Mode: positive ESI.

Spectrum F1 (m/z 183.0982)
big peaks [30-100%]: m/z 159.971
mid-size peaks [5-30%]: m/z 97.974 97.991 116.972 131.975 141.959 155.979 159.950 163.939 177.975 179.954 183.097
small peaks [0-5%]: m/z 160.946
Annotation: Ion formula probably C6H11N6O+. A better scan would help confirm this. Some main peaks are unassigned, so the spectrum may be mixed. RT = 1.4 min

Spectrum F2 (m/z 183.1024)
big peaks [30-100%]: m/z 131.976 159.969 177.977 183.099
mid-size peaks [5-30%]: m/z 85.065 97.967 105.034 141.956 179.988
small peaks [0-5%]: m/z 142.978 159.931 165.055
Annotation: Likely inorganic or metal-containing ion. RT = 1.7 min

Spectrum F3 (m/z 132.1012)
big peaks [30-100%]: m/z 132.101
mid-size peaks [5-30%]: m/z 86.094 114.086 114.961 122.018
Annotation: The ion is C6H14NO2+. RT = 1.9 min

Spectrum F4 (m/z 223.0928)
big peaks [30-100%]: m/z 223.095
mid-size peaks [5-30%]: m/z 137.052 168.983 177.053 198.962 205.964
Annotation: Ion formula probably C10H16NaO4+. A better scan would help confirm this. RT = 2.1 min

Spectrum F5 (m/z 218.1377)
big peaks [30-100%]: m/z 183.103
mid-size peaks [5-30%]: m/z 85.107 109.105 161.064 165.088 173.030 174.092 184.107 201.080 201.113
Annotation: Likely formula C10H16O4 ([M+NH4]+, ion C10H20NO4+). A better scan would help confirm this. RT = 2.2 min.
Candidates for C10H16O4 [M+NH4]+, with the chance of each: 6,9-dioxo-decanoic acid, CC(=O)CCC(=O)CCCCC(=O)O: 0.05; 2-[1-(carboxymethyl)cyclohexyl]acetic acid, O=C(O)CC1(CC(=O)O)CCCCC1: 0.03; CC12CCC3(C)C(C)(OOC3(C)O1)O2: 0.03; none of these: 0.89
Peak formulas, by exact mass: 183.103 C10H15O3+ (H2O + NH3 lost); 201.113 C10H17O4+ (NH3 lost)

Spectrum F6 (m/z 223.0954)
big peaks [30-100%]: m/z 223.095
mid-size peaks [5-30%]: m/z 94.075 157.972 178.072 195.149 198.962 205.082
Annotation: Ion formula probably C10H16NaO4+. A better scan would help confirm this. RT = 2.2 min

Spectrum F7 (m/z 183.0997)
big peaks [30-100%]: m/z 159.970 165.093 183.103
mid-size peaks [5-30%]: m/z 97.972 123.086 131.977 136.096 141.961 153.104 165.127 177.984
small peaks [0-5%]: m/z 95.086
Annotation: Likely inorganic or metal-containing ion. RT = 2.2 min

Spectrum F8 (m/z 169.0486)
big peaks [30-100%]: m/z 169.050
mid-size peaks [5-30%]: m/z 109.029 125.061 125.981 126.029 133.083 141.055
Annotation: Ion formula probably C8H9O4+. RT = 2.3 min

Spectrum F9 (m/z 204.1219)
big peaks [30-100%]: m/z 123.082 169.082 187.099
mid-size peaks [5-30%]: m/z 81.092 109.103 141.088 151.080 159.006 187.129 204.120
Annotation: The ion is C9H18NO4+. A better scan would help confirm this. RT = 2.6 min

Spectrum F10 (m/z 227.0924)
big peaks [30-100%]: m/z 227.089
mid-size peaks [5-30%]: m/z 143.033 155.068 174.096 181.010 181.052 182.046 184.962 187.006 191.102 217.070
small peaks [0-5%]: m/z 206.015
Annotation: The ion is C11H15O5+. A better scan would help confirm this. RT = 2.6 min

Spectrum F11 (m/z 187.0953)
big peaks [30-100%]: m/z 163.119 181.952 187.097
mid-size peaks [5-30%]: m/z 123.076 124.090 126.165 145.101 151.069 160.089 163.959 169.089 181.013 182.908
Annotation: Ion formula probably C9H15O4+. A better scan would help confirm this. RT = 2.6 min

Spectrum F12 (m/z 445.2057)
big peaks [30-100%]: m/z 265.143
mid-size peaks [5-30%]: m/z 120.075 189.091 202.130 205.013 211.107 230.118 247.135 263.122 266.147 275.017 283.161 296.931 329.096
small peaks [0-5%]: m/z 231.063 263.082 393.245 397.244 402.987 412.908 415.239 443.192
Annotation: Likely formula C21H32O10 ([M+H]+, ion C21H33O10+). RT = 2.7 min.
Candidates for C21H32O10 [M+H]+, with the chance of each: dihydrophaseic acid 4-O-glucoside, CC(C=CC1(O)C2(C)COC1(C)CC(OC1OC(CO)C(O)C(O)C1O)C2)=CC(=O)O: 0.31; none of these: 0.69
Peak formulas, by exact mass: 189.091 C12H13O2+; 265.143 C15H21O4+

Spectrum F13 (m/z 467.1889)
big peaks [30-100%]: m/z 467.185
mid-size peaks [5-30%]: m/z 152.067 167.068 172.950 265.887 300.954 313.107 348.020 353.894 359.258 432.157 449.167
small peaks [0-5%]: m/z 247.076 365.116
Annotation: The ion is C21H32NaO10+. This ion alone may not settle the call. RT = 2.7 min

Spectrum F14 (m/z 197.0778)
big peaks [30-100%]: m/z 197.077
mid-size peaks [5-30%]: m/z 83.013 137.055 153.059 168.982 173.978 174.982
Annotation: Ion formula probably C8H14NaO4+. A better scan would help confirm this. RT = 2.8 min

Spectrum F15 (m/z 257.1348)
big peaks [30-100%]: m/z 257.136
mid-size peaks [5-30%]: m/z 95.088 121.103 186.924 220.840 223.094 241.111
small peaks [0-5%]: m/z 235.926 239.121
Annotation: Ion formula probably C11H22NaO5+. This ion alone may not settle the call. RT = 2.8 min

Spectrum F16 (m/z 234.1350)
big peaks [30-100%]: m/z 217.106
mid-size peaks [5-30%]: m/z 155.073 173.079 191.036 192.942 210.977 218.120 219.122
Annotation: [M+NH4]+ of C10H16O5, probably Lactone G (AA-DEG), O=C1CCCCC(=O)OCCOCCO1. RT = 2.9 min.
Candidates for C10H16O5 [M+NH4]+, with the chance of each: Lactone G (AA-DEG), O=C1CCCCC(=O)OCCOCCO1: 0.87; none of these: 0.13
Peak formulas, by exact mass: 173.079 C8H13O4+ (C2H7NO lost); 217.106 C10H17O5+ (NH3 lost)

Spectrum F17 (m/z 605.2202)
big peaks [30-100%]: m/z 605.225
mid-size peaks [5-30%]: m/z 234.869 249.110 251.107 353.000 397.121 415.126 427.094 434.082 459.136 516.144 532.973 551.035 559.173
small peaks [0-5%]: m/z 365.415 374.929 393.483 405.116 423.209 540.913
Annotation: The ion is C28H38NaO13+. A better scan would help confirm this. RT = 2.9 min

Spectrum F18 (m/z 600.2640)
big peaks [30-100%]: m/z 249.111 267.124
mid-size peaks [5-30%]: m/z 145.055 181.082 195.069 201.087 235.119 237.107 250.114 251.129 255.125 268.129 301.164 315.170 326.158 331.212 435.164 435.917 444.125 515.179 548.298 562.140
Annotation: [M+NH4]+ of C28H38O13; a weak lead is Lyoniresinol 9'-glucoside, COc1cc(C2c3c(cc(OC)c(O)c3OC)CC(CO)C2COC2OC(CO)C(O)C(O)C2O)cc(OC)c1O or something close to it. RT = 2.9 min.
Candidates for C28H38O13 [M+NH4]+, with the chance of each: Lyoniresinol 9'-glucoside, COc1cc(C2c3c(cc(OC)c(O)c3OC)CC(CO)C2COC2OC(CO)C(O)C(O)C2O)cc(OC)c1O: 0.66; Lyoniresinol 9-glucoside, COc1cc(C2c3c(cc(OC)c(O)c3OC)CC(COC3OC(CO)C(O)C(O)C3O)C2CO)cc(OC)c1O: 0.10; none of these: 0.24
Peak formulas, by exact mass: 235.119 C10H19O6+; 249.111 C14H17O4+; 251.129 C14H19O4+; 267.124 C14H19O5+; 301.164 C15H25O6+; 326.158 C16H24NO6+; 331.212 C17H31O6+; 435.164 C22H27O9+; 444.125 C19H24O12+•

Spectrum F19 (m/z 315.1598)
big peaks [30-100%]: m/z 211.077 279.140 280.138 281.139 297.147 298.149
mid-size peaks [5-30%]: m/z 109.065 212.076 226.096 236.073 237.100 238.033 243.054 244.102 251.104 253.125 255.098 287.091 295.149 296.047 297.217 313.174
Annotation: Ion formula probably C19H23O4+. Some main peaks are unassigned, so the spectrum may be mixed. RT = 2.9 min

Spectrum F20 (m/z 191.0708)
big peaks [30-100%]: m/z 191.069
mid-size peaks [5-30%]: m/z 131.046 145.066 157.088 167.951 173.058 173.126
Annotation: Ion formula probably C11H11O3+. A better scan would help confirm this. RT = 3.0 min

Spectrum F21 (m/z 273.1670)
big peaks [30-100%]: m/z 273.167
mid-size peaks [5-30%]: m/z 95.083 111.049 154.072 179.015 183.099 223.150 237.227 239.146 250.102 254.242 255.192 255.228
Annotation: The ion is C12H26NaO5+. This ion alone may not settle the call. Some main peaks are unassigned, so the spectrum may be mixed. RT = 3.0 min

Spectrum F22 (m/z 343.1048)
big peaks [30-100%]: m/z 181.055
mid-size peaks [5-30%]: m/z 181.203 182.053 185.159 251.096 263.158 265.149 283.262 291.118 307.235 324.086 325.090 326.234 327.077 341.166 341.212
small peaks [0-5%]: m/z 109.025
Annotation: Ion formula probably C15H19O9+. A better scan would help confirm this. Some main peaks are unassigned, so the spectrum may be mixed. RT = 3.0 min

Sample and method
Acquired on: maXis
Run type: blank
Project: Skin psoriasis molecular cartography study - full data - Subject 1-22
